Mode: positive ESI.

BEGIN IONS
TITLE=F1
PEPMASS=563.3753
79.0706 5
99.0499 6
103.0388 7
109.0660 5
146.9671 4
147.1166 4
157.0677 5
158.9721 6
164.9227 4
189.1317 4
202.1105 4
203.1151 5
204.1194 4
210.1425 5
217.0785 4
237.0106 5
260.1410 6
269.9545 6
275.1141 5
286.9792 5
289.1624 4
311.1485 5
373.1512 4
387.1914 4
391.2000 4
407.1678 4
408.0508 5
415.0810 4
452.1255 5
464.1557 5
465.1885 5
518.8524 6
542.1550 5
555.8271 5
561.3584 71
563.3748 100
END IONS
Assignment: Low-mass fragments fit 109.0660 C7H9O+, 103.0388 C4H7O3+. No confident formula. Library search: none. It comes off at 5.3 min.

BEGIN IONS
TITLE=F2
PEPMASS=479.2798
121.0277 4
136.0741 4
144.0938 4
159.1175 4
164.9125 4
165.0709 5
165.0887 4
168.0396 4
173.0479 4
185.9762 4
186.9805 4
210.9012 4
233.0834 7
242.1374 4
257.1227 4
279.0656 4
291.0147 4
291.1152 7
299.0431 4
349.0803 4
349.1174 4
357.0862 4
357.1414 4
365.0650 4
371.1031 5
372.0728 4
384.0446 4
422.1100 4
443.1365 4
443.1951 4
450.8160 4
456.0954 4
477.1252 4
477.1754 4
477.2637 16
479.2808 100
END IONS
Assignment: Low-mass fragments fit 168.0396 C6H6N3O3+, 159.1175 C12H15+. No confident formula. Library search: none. It comes off at 3.6 min.

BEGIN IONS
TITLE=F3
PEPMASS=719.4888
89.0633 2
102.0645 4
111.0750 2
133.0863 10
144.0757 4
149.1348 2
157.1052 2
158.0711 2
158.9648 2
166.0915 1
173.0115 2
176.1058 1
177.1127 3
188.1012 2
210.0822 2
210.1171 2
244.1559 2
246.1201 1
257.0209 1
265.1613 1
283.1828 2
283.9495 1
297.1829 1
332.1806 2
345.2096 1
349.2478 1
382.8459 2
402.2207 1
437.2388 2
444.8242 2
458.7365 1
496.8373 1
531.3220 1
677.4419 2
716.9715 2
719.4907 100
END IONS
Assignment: Neutral losses: C3H6 to 677.4419. Low-mass fragments fit 144.0757 C5H10N3O2+. No confident formula. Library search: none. It comes off at 7.2 min.

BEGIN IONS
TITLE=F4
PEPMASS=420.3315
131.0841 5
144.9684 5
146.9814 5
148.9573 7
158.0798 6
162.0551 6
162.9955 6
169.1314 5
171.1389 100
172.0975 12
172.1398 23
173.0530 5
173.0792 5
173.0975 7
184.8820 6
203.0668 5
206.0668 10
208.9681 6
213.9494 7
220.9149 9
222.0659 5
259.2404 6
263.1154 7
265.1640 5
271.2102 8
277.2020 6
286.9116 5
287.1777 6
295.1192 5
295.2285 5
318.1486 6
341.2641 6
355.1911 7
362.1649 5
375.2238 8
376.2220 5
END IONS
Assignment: Best ion formula, uncertain: C22H46NO6+. Confidence 0.70. It comes off at 8.4 min.
Fragment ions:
- 277.2020 C14H29O5+
- 265.1640 C12H25O6+
- 259.2404 C19H31+
- 173.0975 C12H13O+
- 172.0975 C8H14NO3+
- 171.1389 C10H19O2+

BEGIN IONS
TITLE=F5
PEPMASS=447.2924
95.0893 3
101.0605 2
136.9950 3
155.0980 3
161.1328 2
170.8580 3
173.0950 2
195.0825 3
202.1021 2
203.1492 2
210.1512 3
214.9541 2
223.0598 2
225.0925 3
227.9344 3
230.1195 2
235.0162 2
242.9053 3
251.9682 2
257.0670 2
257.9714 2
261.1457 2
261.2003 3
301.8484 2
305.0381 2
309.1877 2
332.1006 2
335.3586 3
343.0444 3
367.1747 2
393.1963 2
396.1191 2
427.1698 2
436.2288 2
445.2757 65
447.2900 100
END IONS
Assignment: Best ion formula, uncertain: C21H44NaO8+. This ion alone may not settle the call. It comes off at 4.6 min.

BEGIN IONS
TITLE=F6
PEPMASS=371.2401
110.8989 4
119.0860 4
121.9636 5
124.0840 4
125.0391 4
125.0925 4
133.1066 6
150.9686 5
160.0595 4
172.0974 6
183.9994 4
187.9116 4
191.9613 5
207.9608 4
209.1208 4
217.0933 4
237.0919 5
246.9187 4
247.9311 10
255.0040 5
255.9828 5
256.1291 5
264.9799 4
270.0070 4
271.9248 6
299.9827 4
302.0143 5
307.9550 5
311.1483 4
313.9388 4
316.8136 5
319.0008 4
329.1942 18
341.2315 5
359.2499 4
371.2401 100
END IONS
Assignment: Best ion formula, uncertain: C18H36NaO6+. It comes off at 5.1 min.

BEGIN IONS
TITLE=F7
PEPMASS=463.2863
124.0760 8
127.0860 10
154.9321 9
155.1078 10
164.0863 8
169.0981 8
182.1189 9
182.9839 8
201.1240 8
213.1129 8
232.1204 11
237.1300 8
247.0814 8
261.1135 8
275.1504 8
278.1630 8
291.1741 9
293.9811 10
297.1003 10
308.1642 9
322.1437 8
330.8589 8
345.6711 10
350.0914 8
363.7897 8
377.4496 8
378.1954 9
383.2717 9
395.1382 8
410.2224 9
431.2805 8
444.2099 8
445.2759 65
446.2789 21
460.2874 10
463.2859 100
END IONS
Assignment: Neutral losses: H2O to 445.2759. Low-mass fragments fit 155.1078 C9H15O2+. No confident formula. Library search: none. It comes off at 4.4 min.

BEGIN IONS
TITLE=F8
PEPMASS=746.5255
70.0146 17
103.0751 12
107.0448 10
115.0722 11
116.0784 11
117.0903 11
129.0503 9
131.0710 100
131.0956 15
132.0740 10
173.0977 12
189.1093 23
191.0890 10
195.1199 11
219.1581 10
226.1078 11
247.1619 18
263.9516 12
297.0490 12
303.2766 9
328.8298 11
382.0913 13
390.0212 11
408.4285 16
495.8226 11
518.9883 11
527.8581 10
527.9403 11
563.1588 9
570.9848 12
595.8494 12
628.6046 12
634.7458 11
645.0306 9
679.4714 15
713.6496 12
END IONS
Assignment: Best ion formula, uncertain: C36H76NO14+. This ion alone may not settle the call. It comes off at 6.1 min.

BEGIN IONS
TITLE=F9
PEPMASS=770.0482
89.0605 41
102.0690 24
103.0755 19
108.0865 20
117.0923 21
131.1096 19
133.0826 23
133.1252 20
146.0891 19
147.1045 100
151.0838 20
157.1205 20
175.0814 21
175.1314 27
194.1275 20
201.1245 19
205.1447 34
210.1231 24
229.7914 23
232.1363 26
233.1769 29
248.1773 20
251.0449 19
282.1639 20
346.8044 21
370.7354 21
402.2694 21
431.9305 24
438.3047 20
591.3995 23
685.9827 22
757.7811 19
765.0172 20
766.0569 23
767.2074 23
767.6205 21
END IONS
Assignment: Low-mass fragments fit 117.0923 C6H13O2+, 89.0605 C4H9O2+. No confident formula. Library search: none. It comes off at 9.1 min.

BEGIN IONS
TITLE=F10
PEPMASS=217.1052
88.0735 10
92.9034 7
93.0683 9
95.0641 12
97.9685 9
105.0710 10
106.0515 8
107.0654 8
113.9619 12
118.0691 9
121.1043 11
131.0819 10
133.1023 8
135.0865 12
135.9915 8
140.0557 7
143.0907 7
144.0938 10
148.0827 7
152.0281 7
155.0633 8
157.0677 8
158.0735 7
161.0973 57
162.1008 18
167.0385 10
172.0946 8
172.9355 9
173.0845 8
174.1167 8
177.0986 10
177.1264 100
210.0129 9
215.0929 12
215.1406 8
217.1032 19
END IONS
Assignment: Low-mass fragments fit 133.1023 C10H13+, 105.0710 C8H9+. No confident formula. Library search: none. It comes off at 8.1 min.

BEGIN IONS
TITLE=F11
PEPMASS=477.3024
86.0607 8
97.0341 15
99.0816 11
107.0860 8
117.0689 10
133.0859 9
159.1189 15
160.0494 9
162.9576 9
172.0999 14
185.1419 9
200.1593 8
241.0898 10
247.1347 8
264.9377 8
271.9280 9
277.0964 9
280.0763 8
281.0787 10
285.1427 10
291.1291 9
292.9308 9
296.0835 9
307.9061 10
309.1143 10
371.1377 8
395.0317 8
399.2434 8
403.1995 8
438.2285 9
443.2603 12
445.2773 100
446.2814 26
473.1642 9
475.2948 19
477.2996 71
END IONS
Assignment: Neutral losses: CH4O to 445.2773. Low-mass fragments fit 107.0860 C8H11+, 99.0816 C6H11O+, 86.0607 C4H8NO+. No confident formula. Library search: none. It comes off at 4.6 min.

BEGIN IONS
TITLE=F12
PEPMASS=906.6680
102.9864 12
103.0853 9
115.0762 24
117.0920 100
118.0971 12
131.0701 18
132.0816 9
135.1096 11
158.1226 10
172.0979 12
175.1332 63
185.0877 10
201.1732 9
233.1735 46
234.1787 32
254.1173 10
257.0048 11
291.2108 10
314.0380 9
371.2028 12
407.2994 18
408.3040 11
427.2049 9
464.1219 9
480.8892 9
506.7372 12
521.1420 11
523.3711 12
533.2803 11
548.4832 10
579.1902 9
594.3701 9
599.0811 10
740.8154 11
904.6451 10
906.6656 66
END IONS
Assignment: Low-mass fragments fit 132.0816 C9H10N+, 117.0920 C6H13O2+. No confident formula. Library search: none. It comes off at 6.9 min.

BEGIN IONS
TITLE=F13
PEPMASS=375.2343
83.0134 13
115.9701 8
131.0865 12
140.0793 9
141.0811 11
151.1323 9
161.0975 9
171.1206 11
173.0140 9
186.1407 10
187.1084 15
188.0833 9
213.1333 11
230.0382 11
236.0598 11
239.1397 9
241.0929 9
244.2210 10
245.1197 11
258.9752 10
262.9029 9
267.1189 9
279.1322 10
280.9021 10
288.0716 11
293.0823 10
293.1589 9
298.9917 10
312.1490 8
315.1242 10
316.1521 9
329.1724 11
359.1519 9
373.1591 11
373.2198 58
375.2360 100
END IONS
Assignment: Low-mass fragments fit 131.0865 C10H11+, 83.0134 C4H3O2+. No confident formula. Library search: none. It comes off at 3.9 min.

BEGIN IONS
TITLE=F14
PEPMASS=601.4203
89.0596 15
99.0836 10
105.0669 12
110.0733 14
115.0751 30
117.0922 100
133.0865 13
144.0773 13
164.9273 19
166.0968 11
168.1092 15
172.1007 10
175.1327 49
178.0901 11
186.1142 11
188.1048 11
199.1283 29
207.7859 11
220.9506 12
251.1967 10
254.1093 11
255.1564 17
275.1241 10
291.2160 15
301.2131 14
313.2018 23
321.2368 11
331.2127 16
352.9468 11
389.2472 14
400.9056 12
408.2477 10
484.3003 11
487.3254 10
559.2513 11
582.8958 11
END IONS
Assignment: Low-mass fragments fit 117.0922 C6H13O2+, 89.0596 C4H9O2+. No confident formula. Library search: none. It comes off at 8.2 min.

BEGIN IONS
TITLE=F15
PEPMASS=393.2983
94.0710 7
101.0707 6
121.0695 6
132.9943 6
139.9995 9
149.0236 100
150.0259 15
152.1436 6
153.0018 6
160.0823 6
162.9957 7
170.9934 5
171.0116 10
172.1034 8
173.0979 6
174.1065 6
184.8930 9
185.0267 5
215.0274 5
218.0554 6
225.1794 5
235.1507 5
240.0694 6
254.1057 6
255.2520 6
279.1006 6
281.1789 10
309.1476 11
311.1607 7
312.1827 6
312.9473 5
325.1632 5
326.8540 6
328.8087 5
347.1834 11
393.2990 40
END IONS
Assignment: Best ion formula, uncertain: C22H42NaO4+. The call may need more than this one scan. It comes off at 9.4 min.

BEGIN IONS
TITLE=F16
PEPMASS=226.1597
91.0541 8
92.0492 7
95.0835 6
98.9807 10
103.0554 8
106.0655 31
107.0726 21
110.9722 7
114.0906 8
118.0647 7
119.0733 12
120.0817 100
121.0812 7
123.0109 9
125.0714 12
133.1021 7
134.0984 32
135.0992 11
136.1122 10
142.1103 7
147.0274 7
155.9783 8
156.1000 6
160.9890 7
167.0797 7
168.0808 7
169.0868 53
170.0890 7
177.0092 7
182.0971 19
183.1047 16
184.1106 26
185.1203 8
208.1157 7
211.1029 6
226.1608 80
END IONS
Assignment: Best ion formula, uncertain: C16H20N+. Confidence 0.58. It comes off at 7.5 min.
Fragment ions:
- 226.1608 C16H20N+ (precursor)
- 182.0971 C13H12N+ loss of C3H8
- 168.0808 C12H10N+ loss of C4H10
- 136.1122 C9H14N+ loss of C7H6
- 133.1021 C10H13+ loss of C6H7N
- 120.0817 C8H10N+
- 118.0647 C8H8N+
- 106.0655 C7H8N+
- 103.0554 C8H7+
- 92.0492 C6H6N+
- 91.0541 C7H7+

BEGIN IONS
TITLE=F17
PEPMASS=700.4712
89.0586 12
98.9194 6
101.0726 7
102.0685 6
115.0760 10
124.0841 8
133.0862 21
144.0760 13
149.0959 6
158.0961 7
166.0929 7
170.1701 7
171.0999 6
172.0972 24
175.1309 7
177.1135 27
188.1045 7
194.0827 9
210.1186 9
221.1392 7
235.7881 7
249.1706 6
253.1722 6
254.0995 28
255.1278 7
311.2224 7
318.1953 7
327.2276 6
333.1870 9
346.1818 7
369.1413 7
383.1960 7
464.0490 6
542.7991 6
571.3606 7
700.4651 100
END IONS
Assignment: Low-mass fragments fit 144.0760 C5H10N3O2+, 89.0586 C4H9O2+. No confident formula. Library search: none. It comes off at 8.1 min.

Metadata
Acquired on: maXis
Preparation in this study: Rhizosphere extracted with 80% methanol; maXis QTOF, C18 column, positive mode, 5 µL injection.
Run details: run type: medium control; method: C18 column, positive mode, maXis; extract: 80% methanol
Data set: 2015 10 05 BacilliInteractions
Tags: Bacillus Interaction Rhizosphere, Maize
Repository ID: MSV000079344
